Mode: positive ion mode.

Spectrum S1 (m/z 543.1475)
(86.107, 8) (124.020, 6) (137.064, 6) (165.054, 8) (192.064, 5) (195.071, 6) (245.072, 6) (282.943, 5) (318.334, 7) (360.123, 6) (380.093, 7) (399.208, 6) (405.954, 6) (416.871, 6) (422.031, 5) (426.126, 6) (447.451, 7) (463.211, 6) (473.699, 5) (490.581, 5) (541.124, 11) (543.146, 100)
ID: Best ion formula, uncertain: C25H28NaO12+. A better scan would help confirm this. Elutes at 2.9 min.

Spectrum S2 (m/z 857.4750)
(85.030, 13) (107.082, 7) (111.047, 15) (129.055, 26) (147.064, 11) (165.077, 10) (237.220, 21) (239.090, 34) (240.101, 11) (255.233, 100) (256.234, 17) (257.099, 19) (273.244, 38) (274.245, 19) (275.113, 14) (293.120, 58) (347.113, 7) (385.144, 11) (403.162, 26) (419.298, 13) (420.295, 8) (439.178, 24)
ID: Tentatively CCCCCC(CCCCCCCCCC(=O)O)OC1OC(C)C(O)C(O)C1OC1OC(C)C(O)C(O)C1OC1OC(C)C(OC2OC(C)C(O)C(O)C2O)C(O)C1O or a related isomer (C40H72O19, [M+H]+). Elutes at 4.1 min.
Candidates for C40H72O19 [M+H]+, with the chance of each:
  15% Operculinic acid C, CCCCCC(CCCCCCCCCC(=O)O)OC1OC(C)C(O)C(O)C1OC1OC(C)C(OC2OC(C)C(OC3OC(C)C(O)C(O)C3O)C(O)C2O)C(O)C1O
  8% CCCCCC(CCCCCCCCCC(=O)O)OC1OC(C)C(O)C(O)C1OC1OC(C)C(O)C(O)C1OC1OC(C)C(OC2OC(C)C(O)C(O)C2O)C(O)C1O
  77% something else
Fragment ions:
  129.055 C6H9O3+
  165.077 C6H13O5+
  237.220 C16H29O+
  239.090 C12H15O5+
  255.233 C16H31O2+
  273.244 C16H33O3+
  275.113 C12H19O7+
  347.113 C18H19O7+
  385.144 C25H21O4+
  403.162 C18H27O10+
  419.298 C22H43O7+

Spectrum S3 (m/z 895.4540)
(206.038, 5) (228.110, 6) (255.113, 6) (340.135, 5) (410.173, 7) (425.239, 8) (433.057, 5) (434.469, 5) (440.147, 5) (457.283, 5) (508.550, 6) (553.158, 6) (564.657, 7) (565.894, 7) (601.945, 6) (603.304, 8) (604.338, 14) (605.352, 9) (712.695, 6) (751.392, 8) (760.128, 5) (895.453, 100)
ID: Best ion formula, uncertain: C40H72NaO20+. This ion alone may not settle the call. Elutes at 3.7 min.
Fragment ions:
  425.239 C19H37O10+
  457.283 C24H41O8+
  895.453 precursor

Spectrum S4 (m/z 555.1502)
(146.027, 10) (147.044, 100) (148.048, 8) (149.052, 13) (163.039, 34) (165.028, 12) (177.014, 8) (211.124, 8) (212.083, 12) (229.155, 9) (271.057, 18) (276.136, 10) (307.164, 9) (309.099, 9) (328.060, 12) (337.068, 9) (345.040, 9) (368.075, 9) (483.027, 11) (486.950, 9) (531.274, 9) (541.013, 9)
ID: Best ion formula, uncertain: C28H27O12+. Elutes at 3.0 min.
Fragment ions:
  147.044 C9H7O2+
  163.039 C9H7O3+
  309.099 C15H17O7+

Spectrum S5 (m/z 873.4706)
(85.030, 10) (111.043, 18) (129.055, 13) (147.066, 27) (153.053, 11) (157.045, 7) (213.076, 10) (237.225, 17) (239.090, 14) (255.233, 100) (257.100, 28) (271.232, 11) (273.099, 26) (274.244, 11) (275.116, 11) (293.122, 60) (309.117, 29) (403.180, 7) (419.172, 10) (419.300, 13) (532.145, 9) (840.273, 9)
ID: Best ion formula, uncertain: C40H73O20+. Elutes at 3.7 min.
Candidates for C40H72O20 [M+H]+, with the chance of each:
  14% CCCCCC(CCCCCCCCCC(=O)O)OC1OC(C)C(O)C(O)C1OC1OC(CO)C(O)C(O)C1OC1OC(C)C(OC2OC(C)C(O)C(O)C2O)C(O)C1O
  4% CCCCCC(CCCCCCCCCC(=O)O)OC1OC(CO)C(O)C(O)C1OC1OC(C)C(OC2OC(C)C(OC3OC(C)C(O)C(O)C3O)C(O)C2O)C(O)C1O
  82% something else
Fragment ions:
  111.043 C6H7O2+
  129.055 C6H9O3+
  147.066 C6H11O4+
  213.076 C10H13O5+
  239.090 C12H15O5+
  255.233 C16H31O2+
  273.099 C12H17O7+
  293.122 C12H21O8+
  309.117 C12H21O9+
  403.180 C15H31O12+
  419.172 C22H27O8+
  419.300 C22H43O7+

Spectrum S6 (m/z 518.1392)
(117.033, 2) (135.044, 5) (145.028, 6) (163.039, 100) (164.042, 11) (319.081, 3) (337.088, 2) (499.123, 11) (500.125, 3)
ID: The ion is C25H25O12+. The selected precursor is its M+1 isotope peak. Elutes at 3.0 min.

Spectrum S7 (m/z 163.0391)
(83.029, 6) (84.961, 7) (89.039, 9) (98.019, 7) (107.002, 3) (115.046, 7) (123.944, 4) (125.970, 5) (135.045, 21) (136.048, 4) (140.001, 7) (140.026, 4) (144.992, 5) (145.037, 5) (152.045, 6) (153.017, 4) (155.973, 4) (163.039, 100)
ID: Ion C9H7O3+, likely [M+H]+ of C9H6O3; structure open. Elutes at 2.9 min.

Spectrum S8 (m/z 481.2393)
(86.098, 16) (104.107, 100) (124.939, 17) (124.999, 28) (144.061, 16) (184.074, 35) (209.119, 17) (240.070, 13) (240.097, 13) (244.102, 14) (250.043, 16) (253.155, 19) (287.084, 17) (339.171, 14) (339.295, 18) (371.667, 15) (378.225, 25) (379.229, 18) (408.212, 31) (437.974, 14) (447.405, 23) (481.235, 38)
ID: Low-mass fragments fit 104.107 C5H14NO+. Often a marker: 104.107 (choline); isomers are possible. Elutes at 6.5 min.

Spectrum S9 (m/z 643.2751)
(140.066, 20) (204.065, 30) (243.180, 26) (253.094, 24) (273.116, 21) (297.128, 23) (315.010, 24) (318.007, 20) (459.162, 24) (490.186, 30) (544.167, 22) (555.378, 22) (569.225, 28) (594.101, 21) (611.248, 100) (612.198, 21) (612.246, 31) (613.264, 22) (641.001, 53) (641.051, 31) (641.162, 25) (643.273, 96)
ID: Mass differences fit CH2O to 613.264, CH4O to 611.248. Elutes at 3.9 min.

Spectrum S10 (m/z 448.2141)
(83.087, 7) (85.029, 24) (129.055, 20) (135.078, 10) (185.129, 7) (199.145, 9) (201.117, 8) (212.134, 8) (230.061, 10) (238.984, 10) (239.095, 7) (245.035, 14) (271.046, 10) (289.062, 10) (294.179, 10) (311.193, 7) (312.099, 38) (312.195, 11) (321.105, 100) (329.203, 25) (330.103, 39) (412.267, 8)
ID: Low-mass fragments fit 129.055 C6H9O3+, 85.029 C4H5O2+. Elutes at 4.1 min.

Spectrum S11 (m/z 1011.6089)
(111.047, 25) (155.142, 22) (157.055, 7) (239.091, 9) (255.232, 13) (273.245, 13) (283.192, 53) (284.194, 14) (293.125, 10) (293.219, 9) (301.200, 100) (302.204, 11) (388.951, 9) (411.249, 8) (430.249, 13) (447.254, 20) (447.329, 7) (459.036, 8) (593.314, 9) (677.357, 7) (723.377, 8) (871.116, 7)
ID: Ion C50H91O20+, likely [M+H]+ of C50H90O20; structure open. A better scan would help confirm this. Elutes at 5.8 min.
Fragment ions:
  155.142 C10H19O+
  239.091 C12H15O5+
  255.232 C16H31O2+
  283.192 C16H27O4+
  293.125 C12H21O8+
  301.200 C16H29O5+
  447.254 C29H35O4+
  593.314 C28H49O13+
  677.357 C29H57O17+
  723.377 C34H59O16+

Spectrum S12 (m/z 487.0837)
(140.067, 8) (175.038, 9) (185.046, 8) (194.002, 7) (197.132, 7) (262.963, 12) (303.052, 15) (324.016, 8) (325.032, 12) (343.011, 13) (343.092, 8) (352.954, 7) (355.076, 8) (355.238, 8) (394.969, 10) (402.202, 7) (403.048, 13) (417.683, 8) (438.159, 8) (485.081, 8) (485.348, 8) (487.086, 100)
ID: Best ion formula, uncertain: C21H20NaO12+. Elutes at 2.8 min.

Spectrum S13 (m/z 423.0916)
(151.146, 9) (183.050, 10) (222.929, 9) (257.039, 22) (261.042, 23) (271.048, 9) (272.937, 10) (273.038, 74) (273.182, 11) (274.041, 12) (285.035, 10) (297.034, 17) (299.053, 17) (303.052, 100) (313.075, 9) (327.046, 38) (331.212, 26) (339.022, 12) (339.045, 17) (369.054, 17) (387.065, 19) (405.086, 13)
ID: [M+H]+ of C19H18O11; probably Mangiferin, O=c1c2cc(O)c(O)cc2oc2cc(O)c(C3OC(CO)C(O)C(O)C3O)c(O)c12 or a near isomer. Class: Benzopyrans. Elutes at 2.3 min.
Candidates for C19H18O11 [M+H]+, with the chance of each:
  28% Mangiferin, O=c1c2cc(O)c(O)cc2oc2cc(O)c(C3OC(CO)C(O)C(O)C3O)c(O)c12
  10% Isomangiferin, O=c1c2cc(O)c(O)cc2oc2c(C3OC(CO)C(O)C(O)C3O)c(O)cc(O)c12
  7% 2-C-beta-Glucofuranosylmangiferin, O=c1c2cc(O)c(O)cc2oc2cc(O)c(C3OC(C(O)CO)C(O)C3O)c(O)c12
  3% O=c1c2cc(O)c(C3OC(CO)C(O)C(O)C3O)c(O)c2oc2c(O)ccc(O)c12
  3% O=c1c2c(O)cc(O)cc2oc2cc(O)c(C3OC(CO)C(O)C(O)C3O)c(O)c12
  49% something else
Fragment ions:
  183.050 C5H11O7+
  261.042 C13H9O6+
  273.038 C14H9O6+
  299.053 C16H11O6+
  303.052 C15H11O7+

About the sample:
Source: Homo sapiens
Mass spectrometer: impact
Extract: ethanol-water (9:1)
Material: feces
Time: day 24
Method: C18 reverse phase, ESI positive, Maxis Impact HD
Clinical group: healthy
Title: Malawi Legume Study
Keywords: Stool, metabolomics
Accession: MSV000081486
